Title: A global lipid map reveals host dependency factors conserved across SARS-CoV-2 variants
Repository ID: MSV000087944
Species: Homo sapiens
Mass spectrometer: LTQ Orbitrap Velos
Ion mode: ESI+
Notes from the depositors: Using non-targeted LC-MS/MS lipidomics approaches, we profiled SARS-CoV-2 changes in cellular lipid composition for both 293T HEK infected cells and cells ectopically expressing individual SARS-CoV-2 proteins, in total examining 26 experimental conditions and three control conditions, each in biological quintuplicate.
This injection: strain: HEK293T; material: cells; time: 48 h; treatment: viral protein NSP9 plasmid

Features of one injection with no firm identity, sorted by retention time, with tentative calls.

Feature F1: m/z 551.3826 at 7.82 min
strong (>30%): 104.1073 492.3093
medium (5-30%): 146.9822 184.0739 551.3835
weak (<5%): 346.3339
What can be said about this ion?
Ion formula probably C32H52N2NaO4+. This ion alone may not settle the call.
Fragment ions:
551.3835 = C32H52N2NaO4+ precursor
492.3093 = C29H43NNaO4+
184.0739 = C10H11NNaO+
104.1073 = C5H14NO+

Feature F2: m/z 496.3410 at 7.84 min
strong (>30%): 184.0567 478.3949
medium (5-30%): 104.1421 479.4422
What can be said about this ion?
Ion formula C24H51NO7P+; adduct and structure open. A better scan would help confirm this. Much of the strong signal is not assigned to this ion.

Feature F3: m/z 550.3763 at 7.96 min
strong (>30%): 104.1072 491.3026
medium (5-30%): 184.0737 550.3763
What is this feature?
Losses from the precursor: C3H9N to 491.3026. Fragments with one fitting formula: 104.1072 C5H14NO+. Possible markers: 104.1072 (choline). Candidate ion formulas, none certain: C31H52NO7+ 0.28.

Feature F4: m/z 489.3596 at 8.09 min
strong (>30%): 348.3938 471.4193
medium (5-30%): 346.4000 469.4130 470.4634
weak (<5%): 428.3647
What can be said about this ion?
Ion formula C30H49O5+; adduct and structure open. A better scan would help confirm this. Much of the strong signal is not assigned to this ion.

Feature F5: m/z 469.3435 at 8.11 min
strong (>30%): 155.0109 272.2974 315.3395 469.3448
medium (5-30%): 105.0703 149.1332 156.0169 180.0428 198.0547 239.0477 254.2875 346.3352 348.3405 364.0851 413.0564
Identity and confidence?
Fragments with one fitting formula: 149.1332 C11H17+, 105.0703 C8H9+.

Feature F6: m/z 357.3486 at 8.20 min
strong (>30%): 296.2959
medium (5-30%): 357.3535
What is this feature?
Ion C21H45N2O2+, likely [M+H]+ of C21H44N2O2; structure open. A better scan would help confirm this.
Structure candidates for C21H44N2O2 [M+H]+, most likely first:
45% 3-(hexadecanoylamino)-N,N-dimethylpropan-1-amine oxide, CCCCCCCCCCCCCCCC(=O)NCCC[N+](C)(C)[O-]
55% something else
Fragment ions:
296.2959 = C19H38NO+

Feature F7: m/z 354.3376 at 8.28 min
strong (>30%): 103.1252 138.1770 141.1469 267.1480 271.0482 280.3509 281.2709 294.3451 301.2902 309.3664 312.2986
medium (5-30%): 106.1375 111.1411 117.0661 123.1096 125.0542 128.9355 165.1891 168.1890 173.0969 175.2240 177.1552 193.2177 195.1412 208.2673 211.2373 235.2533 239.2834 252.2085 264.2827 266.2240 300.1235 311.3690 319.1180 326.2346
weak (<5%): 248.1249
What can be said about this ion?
Ion formula probably C22H44NO2+. A better scan would help confirm this. Much of the strong signal is not assigned to this ion.

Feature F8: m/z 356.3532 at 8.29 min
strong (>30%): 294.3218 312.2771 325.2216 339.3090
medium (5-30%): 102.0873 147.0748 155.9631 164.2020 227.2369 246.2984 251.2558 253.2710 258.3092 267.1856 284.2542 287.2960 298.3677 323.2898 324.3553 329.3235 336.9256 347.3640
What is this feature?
Ion formula probably C22H46NO2+. Much of the strong signal is not assigned to this ion.
